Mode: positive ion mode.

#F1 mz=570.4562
LARGE [over 25%]: [133.0856 [C6H13O3+] / 177.1119 [C8H17O4+] / 553.4280 [C29H61O9+ (loss of NH3)] / 567.2163]
SMALL [up to 25%]: [89.0613 / 111.1177 / 113.1348 / 117.0881 / 123.1145 / 134.0876 / 175.0762 / 178.1144 / 183.2132 / 221.1348 / 239.1475 [C10H23O6+] / 284.1809 / 337.1085 / 347.1102 / 348.1147 / 371.2296 / 372.2259 / 375.1403 / 445.1846 / 446.1895 / 509.4060 [C27H57O8+ (loss of C2H7NO)] / 567.3231 / 568.2259 / 570.4554 [C29H64NO9+ (precursor)]]
Annotation?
Likely formula C29H60O9 ([M+NH4]+, ion C29H64NO9+). This scan alone may not settle the call. Estimated probability 0.70. Observed at 446 s.
Chance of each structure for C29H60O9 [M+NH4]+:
CCCCCCCCCCCCCOCCOCCOCCOCCOCCOCCOCCOCCO (0.11)
something else (0.89)

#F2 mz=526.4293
LARGE [over 25%]: [133.0865 / 149.0594 [C9H9O2+]]
SMALL [up to 25%]: [89.0579 / 105.0329 [C7H5O+] / 111.1173 [C8H15+] / 113.1323 [C8H17+] / 177.1114 / 184.0738 / 327.2022 / 494.3088 / 494.8043 / 509.4064]
Identity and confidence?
Ion formula probably C27H60NO8+. This scan alone may not settle the call. Estimated probability 0.86. Observed at 446 s.
Chance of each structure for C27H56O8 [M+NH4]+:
CCCCCCCCCCCCCOCCOCCOCCOCCOCCOCCOCCO (0.09)
CC(C)CCCCCCCCCCOCCOCCOCCOCCOCCOCCOCCO (0.05)
something else (0.86)

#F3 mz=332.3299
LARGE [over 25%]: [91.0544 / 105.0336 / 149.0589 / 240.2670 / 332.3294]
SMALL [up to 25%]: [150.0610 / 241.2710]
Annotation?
Ion formula C23H42N+; adduct and structure open. Observed at 446 s.

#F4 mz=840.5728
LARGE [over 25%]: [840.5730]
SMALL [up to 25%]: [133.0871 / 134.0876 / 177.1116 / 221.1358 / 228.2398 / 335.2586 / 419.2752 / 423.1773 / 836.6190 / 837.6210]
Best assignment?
Ion formula probably C46H83NO10P+. This scan alone may not settle the call. Observed at 449 s.

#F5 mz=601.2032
LARGE [over 25%]: [601.2026 [C32H34NaO10+ (precursor)]]
SMALL [up to 25%]: [149.0587 [C9H9O2+] / 233.0775 [C11H14NaO4+] / 234.0828 / 261.1078 [C13H18NaO4+] / 365.1340 [C20H22NaO5+] / 381.0930 [C19H18NaO7+] / 382.0979 / 421.1248 / 479.1658 [C25H28NaO8+ (loss of C7H6O2)] / 480.1678]
Best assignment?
Ion formula probably C32H34NaO10+. This scan alone may not settle the call. Estimated probability 0.76. Observed at 451 s.

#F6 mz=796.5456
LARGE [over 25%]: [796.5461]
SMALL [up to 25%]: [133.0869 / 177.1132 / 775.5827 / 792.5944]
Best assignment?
Ion formula probably C44H79NO9P+. This scan alone may not settle the call. Observed at 452 s.

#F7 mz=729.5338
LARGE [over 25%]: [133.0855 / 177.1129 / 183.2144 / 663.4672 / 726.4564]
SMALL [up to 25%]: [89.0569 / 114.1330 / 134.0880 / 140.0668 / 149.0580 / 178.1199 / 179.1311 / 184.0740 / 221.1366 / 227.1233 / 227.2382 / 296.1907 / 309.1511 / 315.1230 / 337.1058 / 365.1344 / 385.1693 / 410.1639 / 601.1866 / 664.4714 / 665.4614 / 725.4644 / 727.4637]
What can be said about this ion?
Ion formula probably C37H77O13+. Observed at 454 s.

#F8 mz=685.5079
LARGE [over 25%]: [89.0587 [C4H9O2+] / 133.0854 [C6H13O3+] / 177.1133 / 183.2107 [C13H27+]]
SMALL [up to 25%]: [85.1017 [C6H13+] / 87.0428 / 113.1064 / 117.0911 [C6H13O2+] / 131.0709 / 149.0616 / 184.2127 / 239.1528 / 265.1632 [C12H25O6+] / 341.2540 / 341.8860 / 345.2346 / 355.2730 / 369.1961 / 371.2319 / 375.2498 / 415.2493 / 446.2753 / 460.7081 / 619.4406 [C33H63O10+ (loss of C2H10O2)] / 667.3823 / 682.4440 / 682.9000 / 683.4535]
Best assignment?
Ion formula probably C35H73O12+. Estimated probability 0.57. Observed at 456 s.
Chance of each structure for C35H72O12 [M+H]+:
CCCCCCCCCCCCCOCCOCCOCCOCCOCCOCCOCCOCCOCCOCCOCCO (0.10)
CC(C)CCCCCCCCCCOCCOCCOCCOCCOCCOCCOCCOCCOCCOCCOCCO (0.04)
something else (0.86)

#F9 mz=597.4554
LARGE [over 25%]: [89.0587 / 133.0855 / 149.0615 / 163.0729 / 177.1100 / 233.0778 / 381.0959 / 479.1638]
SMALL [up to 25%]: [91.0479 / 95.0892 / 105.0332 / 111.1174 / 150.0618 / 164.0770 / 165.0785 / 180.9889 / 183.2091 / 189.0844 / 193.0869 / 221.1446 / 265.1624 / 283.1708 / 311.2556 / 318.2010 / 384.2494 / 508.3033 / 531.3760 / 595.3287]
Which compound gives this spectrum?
Ion formula probably C31H65O10+. This scan alone may not settle the call. Some main peaks are unassigned, so the spectrum may be mixed. Observed at 458 s.

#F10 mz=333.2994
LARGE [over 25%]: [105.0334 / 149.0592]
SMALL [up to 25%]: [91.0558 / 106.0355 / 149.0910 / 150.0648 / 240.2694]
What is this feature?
Ion formula probably C19H41O4+. This scan alone may not settle the call. Observed at 459 s.

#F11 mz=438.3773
LARGE [over 25%]: [89.0599 / 133.0867 / 177.1132 / 239.1486 [C10H23O6+ (loss of C13H29N)]]
SMALL [up to 25%]: [81.0763 / 85.0991 / 90.0672 / 91.0659 / 105.0341 [C7H5O+] / 127.1469 [C9H19+] / 134.0887 / 135.1163 [C10H15+] / 151.0956 [C6H15O4+] / 179.0416 / 195.1216 [C8H19O5+] / 210.0510 / 227.1471 / 235.1682 [C15H23O2+] / 237.0635 / 240.1510 / 241.1548 / 269.0274 / 288.2027 / 296.6919 / 311.2310 / 313.0061 / 371.0782 / 377.3301]
Best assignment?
Likely formula C23H48O6 ([M+NH4]+, ion C23H52NO6+). Estimated probability 0.74. Observed at 459 s.
Chance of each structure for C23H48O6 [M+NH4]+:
2-[2-[2-[2-(2-tridecoxyethoxy)ethoxy]ethoxy]ethoxy]ethanol, CCCCCCCCCCCCCOCCOCCOCCOCCOCCO (0.38)
something else (0.62)

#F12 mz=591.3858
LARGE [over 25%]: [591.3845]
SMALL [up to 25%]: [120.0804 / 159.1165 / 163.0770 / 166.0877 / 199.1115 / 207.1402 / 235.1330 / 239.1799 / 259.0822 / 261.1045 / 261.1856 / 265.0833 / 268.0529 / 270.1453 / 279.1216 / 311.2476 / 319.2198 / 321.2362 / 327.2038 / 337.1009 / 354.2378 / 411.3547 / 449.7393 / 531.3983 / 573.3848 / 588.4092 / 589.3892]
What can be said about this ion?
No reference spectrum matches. No confident formula. Small ions: 159.1165 C12H15+, 120.0804 C8H10N+. Observed at 460 s.

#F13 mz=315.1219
LARGE [over 25%]: [105.0330 [C7H5O+] / 149.0596 [C9H9O2+ (loss of C9H10O3)]]
SMALL [up to 25%]: [77.0407 / 94.0757 / 101.0082 / 105.0777 / 106.0368 / 150.0646 / 151.0609 / 161.0145 / 181.0344 / 217.0732 / 251.0861 / 258.9888 / 273.2137 / 276.1952 / 286.1566]
Which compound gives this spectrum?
Tentatively Diethylene glycol dibenzoate, O=C(OCCOCCOC(=O)c1ccccc1)c1ccccc1 (C18H18O5, [M+H]+). Class: Benzene and substituted derivatives. This scan alone may not settle the call. Estimated probability 0.68. Observed at 461 s.
Chance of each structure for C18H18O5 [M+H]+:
Diethylene glycol dibenzoate, O=C(OCCOCCOC(=O)c1ccccc1)c1ccccc1 (0.68)
something else (0.32)

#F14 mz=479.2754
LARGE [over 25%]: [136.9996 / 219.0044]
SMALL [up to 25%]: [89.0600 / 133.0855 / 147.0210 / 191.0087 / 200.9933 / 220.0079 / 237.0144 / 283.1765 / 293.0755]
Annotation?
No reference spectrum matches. No confident formula. Small ions: 133.0855 C6H13O3+, 89.0600 C4H9O2+. Observed at 462 s.

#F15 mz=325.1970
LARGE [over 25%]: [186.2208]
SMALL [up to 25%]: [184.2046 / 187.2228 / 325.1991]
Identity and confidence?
Ion formula C16H30NaO5+; adduct and structure open. Another ion of the same compound would help confirm this. Some main peaks are unassigned, so the spectrum may be mixed. Observed at 464 s.

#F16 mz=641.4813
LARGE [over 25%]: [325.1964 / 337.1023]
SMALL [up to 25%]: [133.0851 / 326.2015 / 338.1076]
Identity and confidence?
Ion formula C33H69O11+; adduct and structure open. This scan alone may not settle the call. Observed at 464 s.

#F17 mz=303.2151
LARGE [over 25%]: [89.0231 [C3H5O3+] / 99.0076 [C4H3O3+]]
SMALL [up to 25%]: [90.0283 / 91.0289 / 91.0537 [C7H7+] / 100.0098 / 110.9817 / 116.0580 / 122.0621 / 146.0930 / 149.0212 / 155.0861 / 163.0300 / 167.0434 / 175.1179 / 180.0571 / 199.0418 / 211.0733 / 221.0606 / 233.0637 / 250.8783 / 292.0775 / 299.2236]
What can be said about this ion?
Ion formula probably C16H31O5+. Estimated probability 0.65. Observed at 465 s.

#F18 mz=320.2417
LARGE [over 25%]: [89.0232 [C3H5O3+] / 99.0075 [C4H3O3+]]
SMALL [up to 25%]: [110.9739 / 113.0265 / 117.0164 / 129.0211 / 145.0828 / 146.0890 / 146.9943 / 147.0330 / 157.0284 / 161.0115 / 165.0072 / 167.0614 / 177.0113 / 181.0337 / 183.0200 / 201.0434 / 207.0587 / 208.9546 / 221.0644 / 259.1189 / 277.1333]
Best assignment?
Ion formula probably C16H34NO5+. Estimated probability 0.53. Observed at 467 s.

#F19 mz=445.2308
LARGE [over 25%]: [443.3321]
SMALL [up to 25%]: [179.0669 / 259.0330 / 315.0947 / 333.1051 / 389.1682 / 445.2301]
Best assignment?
Ion formula probably C20H39NaO7P+. Some main peaks are unassigned, so the spectrum may be mixed. Observed at 468 s.

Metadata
Source: Homo sapiens
Acquired on: maXis
Study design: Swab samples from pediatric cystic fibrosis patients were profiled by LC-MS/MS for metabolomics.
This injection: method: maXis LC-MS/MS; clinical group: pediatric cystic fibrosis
Title: Pediatric CF samples
